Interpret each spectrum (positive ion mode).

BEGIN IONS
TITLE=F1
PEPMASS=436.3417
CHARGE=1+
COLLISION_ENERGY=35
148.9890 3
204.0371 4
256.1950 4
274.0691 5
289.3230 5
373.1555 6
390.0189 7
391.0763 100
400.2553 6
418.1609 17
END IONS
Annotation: Tentative composition C26H46NO4+. Some main peaks are unassigned, so the spectrum may be mixed. Retention time: 30.5 min.

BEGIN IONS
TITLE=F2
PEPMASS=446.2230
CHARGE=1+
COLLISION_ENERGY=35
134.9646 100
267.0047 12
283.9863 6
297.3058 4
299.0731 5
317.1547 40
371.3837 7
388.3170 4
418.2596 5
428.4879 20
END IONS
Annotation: Ranked ion formulas (unconfirmed): C20H37N3O4PS+ (47% of fragment height). Retention time: 30.7 min.

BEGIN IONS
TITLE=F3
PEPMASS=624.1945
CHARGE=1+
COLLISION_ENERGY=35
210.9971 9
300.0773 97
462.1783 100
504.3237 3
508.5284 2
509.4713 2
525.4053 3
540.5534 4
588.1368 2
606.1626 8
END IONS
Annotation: Ranked ion formulas (unconfirmed): C32H31N3NaO9+ (68% of fragment height). Retention time: 31.4 min.

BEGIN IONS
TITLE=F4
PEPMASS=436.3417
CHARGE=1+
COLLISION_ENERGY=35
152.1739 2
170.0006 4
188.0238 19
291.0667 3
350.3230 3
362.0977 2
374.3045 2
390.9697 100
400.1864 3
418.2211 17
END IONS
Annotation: Tentative composition C26H46NO4+. Some main peaks are unassigned, so the spectrum may be mixed. Retention time: 31.5 min.

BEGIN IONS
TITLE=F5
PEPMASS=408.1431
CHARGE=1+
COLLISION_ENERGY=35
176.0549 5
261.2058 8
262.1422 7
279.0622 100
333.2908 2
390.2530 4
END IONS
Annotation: Ranked ion formulas (unconfirmed): C15H26N3O8S+ (60% of fragment height). Retention time: 31.5 min.

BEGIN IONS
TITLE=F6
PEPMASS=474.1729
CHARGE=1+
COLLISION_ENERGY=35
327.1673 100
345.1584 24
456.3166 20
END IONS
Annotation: No annotation. Retention time: 31.7 min.

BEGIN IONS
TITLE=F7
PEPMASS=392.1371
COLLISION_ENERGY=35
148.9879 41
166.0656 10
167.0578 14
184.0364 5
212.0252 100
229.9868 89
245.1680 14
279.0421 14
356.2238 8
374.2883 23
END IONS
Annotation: Ranked ion formulas (unconfirmed): C18H23N3O5P+ (64% of fragment height). The spectrum may be mixed. Retention time: 31.8 min.

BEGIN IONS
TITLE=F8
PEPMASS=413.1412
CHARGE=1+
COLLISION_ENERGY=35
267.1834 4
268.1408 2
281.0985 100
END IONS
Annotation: [M+H]+ of C15H20N6O8; best candidate, uncertain: N6-Threonylcarbamoyladenosine, CC(O)C(NC(=O)Nc1ncnc2c1ncn2C1OC(CO)C(O)C1O)C(=O)O. A better scan would help confirm this. Estimated probability 0.61. Retention time: 32.3 min.
Ranked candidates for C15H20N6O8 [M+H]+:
N6-Threonylcarbamoyladenosine, CC(O)C(NC(=O)Nc1ncnc2c1ncn2C1OC(CO)C(O)C1O)C(=O)O: 0.61
none of these: 0.39

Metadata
Listed for the study as a whole: Petroselinum crispum, blank sample
Instrument: LTQ-FT (Thermo Fisher Scientific)
Sample metadata: organism: Petroselinum crispum; cultivar: Paramount; tissue: root; treatment: cultivation shelf grown
Dataset: LC-MS analysis of parsley
